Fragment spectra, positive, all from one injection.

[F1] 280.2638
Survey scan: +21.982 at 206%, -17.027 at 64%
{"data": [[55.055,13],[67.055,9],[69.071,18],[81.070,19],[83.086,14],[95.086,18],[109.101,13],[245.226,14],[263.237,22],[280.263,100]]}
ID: The ion is C18H34NO+. Class: Fatty Acyls. (p = 1.00). tR 10.7 min. CE 40.
Peak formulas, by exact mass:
- m/z 55.055 C4H7+
- m/z 67.055 C5H7+
- m/z 69.071 C5H9+
- m/z 81.070 C6H9+
- m/z 83.086 C6H11+
- m/z 95.086 C7H11+
- m/z 109.101 C8H13+
- m/z 245.226 C18H29+ (H2O + NH3 lost)
- m/z 263.237 C18H31O+ (NH3 lost)
- m/z 280.263 C18H34NO+ (precursor)

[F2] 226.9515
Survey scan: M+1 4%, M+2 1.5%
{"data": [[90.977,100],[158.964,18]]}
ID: Likely salt cluster ion: C3HO4F3Na3+. (p = 0.97). tR 10.6 min. CE 40.

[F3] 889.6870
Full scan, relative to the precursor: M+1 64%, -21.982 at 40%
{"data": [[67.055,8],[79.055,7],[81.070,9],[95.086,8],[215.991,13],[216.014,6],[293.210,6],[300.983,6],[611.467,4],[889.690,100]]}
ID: Fragments with one fitting formula: 95.086 C7H11+, 81.070 C6H9+, 79.055 C6H7+, 67.055 C5H7+. tR 10.7 min. CE 40.

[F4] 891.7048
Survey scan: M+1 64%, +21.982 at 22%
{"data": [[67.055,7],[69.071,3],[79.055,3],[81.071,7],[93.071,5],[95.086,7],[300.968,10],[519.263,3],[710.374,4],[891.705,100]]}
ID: Tentative composition C55H96NaO7+. This scan alone may not settle the call. (p = 0.76). tR 10.6 min. CE 40.
Peak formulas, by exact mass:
- m/z 67.055 C5H7+
- m/z 69.071 C5H9+
- m/z 79.055 C6H7+
- m/z 81.071 C6H9+
- m/z 93.071 C7H9+
- m/z 95.086 C7H11+
- m/z 891.705 C55H96NaO7+ (precursor)

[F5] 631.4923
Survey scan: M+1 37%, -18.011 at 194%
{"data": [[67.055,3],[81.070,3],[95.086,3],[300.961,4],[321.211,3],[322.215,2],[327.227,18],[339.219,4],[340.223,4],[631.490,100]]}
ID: The ion is C37H68NaO6+. This scan alone may not settle the call. tR 10.7 min. CE 40.

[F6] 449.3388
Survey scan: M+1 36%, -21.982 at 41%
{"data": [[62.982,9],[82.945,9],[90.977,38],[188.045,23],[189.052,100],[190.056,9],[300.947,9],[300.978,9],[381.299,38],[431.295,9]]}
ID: The ion is C29H46NaO2+. This ion alone may not settle the call. tR 10.6 min. CE 40.

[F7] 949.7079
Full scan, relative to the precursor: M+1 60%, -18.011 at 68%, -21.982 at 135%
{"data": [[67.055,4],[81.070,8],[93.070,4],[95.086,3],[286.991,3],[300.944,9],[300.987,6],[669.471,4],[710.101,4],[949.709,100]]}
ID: Fragments with one fitting formula: 95.086 C7H11+, 93.070 C7H9+, 81.070 C6H9+, 67.055 C5H7+. tR 10.6 min. CE 40.

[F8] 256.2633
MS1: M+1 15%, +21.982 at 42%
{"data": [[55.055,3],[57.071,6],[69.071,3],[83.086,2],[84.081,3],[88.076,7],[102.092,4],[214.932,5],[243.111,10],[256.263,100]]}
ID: Tentatively Palmitamide, CCCCCCCCCCCCCCCC(N)=O or a related isomer (C16H33NO, [M+H]+). (p = 0.63). tR 10.6 min. CE 40.
Ranked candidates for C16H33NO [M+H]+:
- Palmitamide, CCCCCCCCCCCCCCCC(N)=O, p=0.63
- other, p=0.37
Peak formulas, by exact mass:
- m/z 55.055 C4H7+
- m/z 57.071 C4H9+
- m/z 69.071 C5H9+
- m/z 83.086 C6H11+
- m/z 84.081 C5H10N+
- m/z 88.076 C4H10NO+
- m/z 102.092 C5H12NO+
- m/z 256.263 C16H34NO+ (precursor)

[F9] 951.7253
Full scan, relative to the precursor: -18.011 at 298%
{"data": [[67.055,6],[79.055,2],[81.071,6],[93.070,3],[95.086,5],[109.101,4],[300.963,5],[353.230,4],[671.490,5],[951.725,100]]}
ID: Tentative composition C57H100NaO9+. tR 10.7 min. CE 40.
Peak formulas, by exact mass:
- m/z 67.055 C5H7+
- m/z 79.055 C6H7+
- m/z 81.071 C6H9+
- m/z 93.070 C7H9+
- m/z 95.086 C7H11+
- m/z 109.101 C8H13+
- m/z 353.230 C18H34NaO5+
- m/z 951.725 C57H100NaO9+ (precursor)

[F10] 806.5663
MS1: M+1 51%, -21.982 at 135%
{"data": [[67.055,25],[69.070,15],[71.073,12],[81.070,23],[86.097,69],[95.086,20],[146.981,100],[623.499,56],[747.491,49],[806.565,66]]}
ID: C44H82NNaO8P+; most likely C44H82NO8P as [M+Na]+. No structure assigned. (p = 0.83). tR 10.6 min. CE 40.
Peak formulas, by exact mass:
- m/z 67.055 C5H7+
- m/z 69.070 C5H9+
- m/z 81.070 C6H9+
- m/z 86.097 C5H12N+
- m/z 95.086 C7H11+
- m/z 146.981 C2H5NaO4P+
- m/z 806.565 C44H82NNaO8P+ (precursor)

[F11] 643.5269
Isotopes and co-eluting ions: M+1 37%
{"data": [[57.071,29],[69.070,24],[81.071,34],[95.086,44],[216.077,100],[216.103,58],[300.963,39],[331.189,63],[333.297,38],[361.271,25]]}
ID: C39H72NaO5+; most likely C39H72O5 as [M+Na]+. No structure assigned. Class: Glycerolipids. This scan alone may not settle the call. (p = 0.84). tR 10.7 min. CE 40.
Peak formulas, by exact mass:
- m/z 57.071 C4H9+
- m/z 69.070 C5H9+
- m/z 81.071 C6H9+
- m/z 95.086 C7H11+
- m/z 331.189 C18H28NaO4+
- m/z 361.271 C21H38NaO3+

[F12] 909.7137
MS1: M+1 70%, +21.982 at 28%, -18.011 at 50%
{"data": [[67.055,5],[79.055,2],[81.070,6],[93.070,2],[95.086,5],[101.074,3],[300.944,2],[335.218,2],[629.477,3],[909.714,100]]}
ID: Tentative composition C55H98NaO8+. tR 10.7 min. CE 40.
Peak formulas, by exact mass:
- m/z 67.055 C5H7+
- m/z 79.055 C6H7+
- m/z 81.070 C6H9+
- m/z 93.070 C7H9+
- m/z 95.086 C7H11+
- m/z 909.714 C55H98NaO8+ (precursor)

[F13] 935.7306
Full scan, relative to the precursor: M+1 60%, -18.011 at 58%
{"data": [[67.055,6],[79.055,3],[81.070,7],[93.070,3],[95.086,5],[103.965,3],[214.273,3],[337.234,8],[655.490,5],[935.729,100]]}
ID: Tentative composition C57H100NaO8+. (p = 0.63). tR 10.6 min. CE 40.
Peak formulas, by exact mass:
- m/z 67.055 C5H7+
- m/z 79.055 C6H7+
- m/z 81.070 C6H9+
- m/z 93.070 C7H9+
- m/z 95.086 C7H11+
- m/z 337.234 C18H34NaO4+
- m/z 655.490 C39H68NaO6+
- m/z 935.729 C57H100NaO8+ (precursor)

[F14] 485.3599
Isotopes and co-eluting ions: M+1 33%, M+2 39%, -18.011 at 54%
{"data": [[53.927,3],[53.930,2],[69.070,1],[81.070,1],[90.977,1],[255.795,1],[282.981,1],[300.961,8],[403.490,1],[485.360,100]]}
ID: Fragments with one fitting formula: 81.070 C6H9+, 69.070 C5H9+. tR 10.6 min. CE 40.

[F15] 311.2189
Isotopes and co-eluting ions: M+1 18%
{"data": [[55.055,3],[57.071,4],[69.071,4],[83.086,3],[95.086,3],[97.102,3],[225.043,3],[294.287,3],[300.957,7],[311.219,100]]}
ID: Tentative composition C16H32NaO4+. (p = 0.63). tR 10.6 min. CE 40.
Peak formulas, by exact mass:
- m/z 55.055 C4H7+
- m/z 57.071 C4H9+
- m/z 69.071 C5H9+
- m/z 83.086 C6H11+
- m/z 95.086 C7H11+
- m/z 97.102 C7H13+
- m/z 311.219 C16H32NaO4+ (precursor)

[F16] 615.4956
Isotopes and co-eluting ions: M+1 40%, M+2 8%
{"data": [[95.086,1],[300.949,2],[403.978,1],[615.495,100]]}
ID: The ion is C37H68NaO5+. This scan alone may not settle the call. tR 10.6 min. CE 40.

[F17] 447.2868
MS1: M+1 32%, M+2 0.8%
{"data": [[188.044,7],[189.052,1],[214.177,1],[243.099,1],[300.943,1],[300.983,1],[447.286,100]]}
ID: Tentative composition C28H40NaO3+. (p = 0.51). tR 10.6 min. CE 40.
Peak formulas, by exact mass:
- m/z 188.044 C9H9NaO3+•
- m/z 189.052 C9H10NaO3+
- m/z 243.099 C13H16NaO3+
- m/z 447.286 C28H40NaO3+ (precursor)

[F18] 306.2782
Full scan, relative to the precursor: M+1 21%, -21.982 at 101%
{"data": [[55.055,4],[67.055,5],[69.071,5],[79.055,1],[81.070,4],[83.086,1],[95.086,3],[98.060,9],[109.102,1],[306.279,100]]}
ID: C20H36NO+; most likely C20H35NO as [M+H]+. No structure assigned. (p = 0.73). tR 10.7 min. CE 40.
Ranked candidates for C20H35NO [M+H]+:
- 2-[(8Z,11Z)-heptadeca-8,11-dienyl]-4,5-dihydro-1,3-oxazole, CCCCCC=CCC=CCCCCCCCC1=NCCO1, p=0.30
- other, p=0.70
Peak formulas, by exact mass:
- m/z 55.055 C4H7+
- m/z 67.055 C5H7+
- m/z 69.071 C5H9+
- m/z 79.055 C6H7+
- m/z 81.070 C6H9+
- m/z 83.086 C6H11+
- m/z 95.086 C7H11+
- m/z 98.060 C5H8NO+
- m/z 109.102 C8H13+
- m/z 306.279 C20H36NO+ (precursor)

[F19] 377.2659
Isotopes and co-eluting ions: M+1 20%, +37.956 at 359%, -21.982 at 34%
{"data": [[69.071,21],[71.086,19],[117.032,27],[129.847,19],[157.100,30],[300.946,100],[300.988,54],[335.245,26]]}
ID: Fragments with one fitting formula: 71.086 C5H11+, 69.071 C5H9+. tR 10.6 min. CE 40.

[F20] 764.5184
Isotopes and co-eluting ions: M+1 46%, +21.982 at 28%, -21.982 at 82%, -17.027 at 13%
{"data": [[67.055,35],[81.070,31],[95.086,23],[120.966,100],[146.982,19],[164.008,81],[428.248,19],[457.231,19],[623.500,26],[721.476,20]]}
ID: The ion is C41H76NNaO8P+. (p = 0.95). tR 10.6 min. CE 40.
Peak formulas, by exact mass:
- m/z 67.055 C5H7+
- m/z 81.070 C6H9+
- m/z 95.086 C7H11+
- m/z 146.982 C2H5NaO4P+
- m/z 164.008 C2H8NNaO4P+
- m/z 623.500 C39H68NaO4+

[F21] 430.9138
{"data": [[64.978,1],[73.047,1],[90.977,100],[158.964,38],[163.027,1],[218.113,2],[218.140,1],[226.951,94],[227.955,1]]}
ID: Reads as inorganic or metal-containing ion. (p = 0.80). tR 10.7 min. CE 40.

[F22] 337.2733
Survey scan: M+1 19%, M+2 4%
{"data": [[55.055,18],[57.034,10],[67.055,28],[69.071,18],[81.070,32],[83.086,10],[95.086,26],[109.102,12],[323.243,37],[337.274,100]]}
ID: The ion is C21H37O3+. (p = 1.00). tR 10.6 min. CE 40.
Peak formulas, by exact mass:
- m/z 55.055 C4H7+
- m/z 57.034 C3H5O+
- m/z 67.055 C5H7+
- m/z 69.071 C5H9+
- m/z 81.070 C6H9+
- m/z 83.086 C6H11+
- m/z 95.086 C7H11+
- m/z 109.102 C8H13+
- m/z 337.274 C21H37O3+ (precursor)

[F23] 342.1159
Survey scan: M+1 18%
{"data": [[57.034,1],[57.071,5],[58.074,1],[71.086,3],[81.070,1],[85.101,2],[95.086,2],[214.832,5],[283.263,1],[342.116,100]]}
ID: Fragments with one fitting formula: 95.086 C7H11+, 85.101 C6H13+, 81.070 C6H9+, 71.086 C5H11+, 57.071 C4H9+, 57.034 C3H5O+. tR 10.6 min. CE 40.

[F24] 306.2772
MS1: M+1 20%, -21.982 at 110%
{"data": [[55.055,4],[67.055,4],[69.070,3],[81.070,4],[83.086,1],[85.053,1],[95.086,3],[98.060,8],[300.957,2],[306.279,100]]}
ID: C20H36NO+; most likely C20H35NO as [M+H]+. No structure assigned. (p = 0.73). tR 10.6 min. CE 40.
Ranked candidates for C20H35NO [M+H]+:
- 2-[(8Z,11Z)-heptadeca-8,11-dienyl]-4,5-dihydro-1,3-oxazole, CCCCCC=CCC=CCCCCCCCC1=NCCO1, p=0.30
- other, p=0.70
Peak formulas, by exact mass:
- m/z 55.055 C4H7+
- m/z 67.055 C5H7+
- m/z 69.070 C5H9+
- m/z 81.070 C6H9+
- m/z 83.086 C6H11+
- m/z 95.086 C7H11+
- m/z 98.060 C5H8NO+
- m/z 306.279 C20H36NO+ (precursor)

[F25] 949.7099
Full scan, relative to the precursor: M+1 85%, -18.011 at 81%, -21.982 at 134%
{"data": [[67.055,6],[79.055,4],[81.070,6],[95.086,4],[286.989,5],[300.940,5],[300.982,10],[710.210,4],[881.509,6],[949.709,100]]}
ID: Fragments with one fitting formula: 95.086 C7H11+, 81.070 C6H9+, 79.055 C6H7+, 67.055 C5H7+. tR 10.6 min. CE 40.

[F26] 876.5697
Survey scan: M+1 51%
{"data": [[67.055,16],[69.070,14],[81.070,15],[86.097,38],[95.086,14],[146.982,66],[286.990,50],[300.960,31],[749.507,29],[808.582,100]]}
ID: Fragments with one fitting formula: 95.086 C7H11+, 86.097 C5H12N+, 81.070 C6H9+, 69.070 C5H9+, 67.055 C5H7+. Commonly read as 86.097 (leucine or isoleucine immonium), though other structures fit. tR 10.6 min. CE 40.

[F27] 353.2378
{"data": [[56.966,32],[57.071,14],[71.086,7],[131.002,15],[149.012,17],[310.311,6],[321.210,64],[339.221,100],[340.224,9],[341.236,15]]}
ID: Fragments with one fitting formula: 71.086 C5H11+, 57.071 C4H9+. The spectrum may be mixed. tR 10.7 min. CE 40.

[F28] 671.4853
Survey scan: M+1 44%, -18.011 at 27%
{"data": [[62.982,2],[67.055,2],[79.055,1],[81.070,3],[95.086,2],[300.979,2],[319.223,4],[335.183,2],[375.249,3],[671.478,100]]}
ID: Fragments with one fitting formula: 95.086 C7H11+, 81.070 C6H9+, 79.055 C6H7+, 67.055 C5H7+. tR 10.6 min. CE 40.

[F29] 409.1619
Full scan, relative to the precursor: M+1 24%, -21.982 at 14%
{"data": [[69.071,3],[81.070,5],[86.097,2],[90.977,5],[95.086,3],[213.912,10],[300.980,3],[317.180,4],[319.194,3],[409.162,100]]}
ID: Fragments with one fitting formula: 95.086 C7H11+, 86.097 C5H12N+, 81.070 C6H9+, 69.071 C5H9+. Commonly read as 86.097 (leucine or isoleucine immonium), though other structures fit. tR 10.6 min. CE 40.

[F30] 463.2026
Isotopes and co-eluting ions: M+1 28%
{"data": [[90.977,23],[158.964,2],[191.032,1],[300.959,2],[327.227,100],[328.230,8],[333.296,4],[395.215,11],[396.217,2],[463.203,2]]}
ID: No confident match or formula. tR 10.7 min. CE 40.

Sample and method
Organism or sample type: Triticum aestivum
Instrument: Thermo Q Exactive HF-X Orbitrap
Extract: 80% methanol
Material: grain
Strain: Zhoumai 22
Method: positive polarity, C18
Run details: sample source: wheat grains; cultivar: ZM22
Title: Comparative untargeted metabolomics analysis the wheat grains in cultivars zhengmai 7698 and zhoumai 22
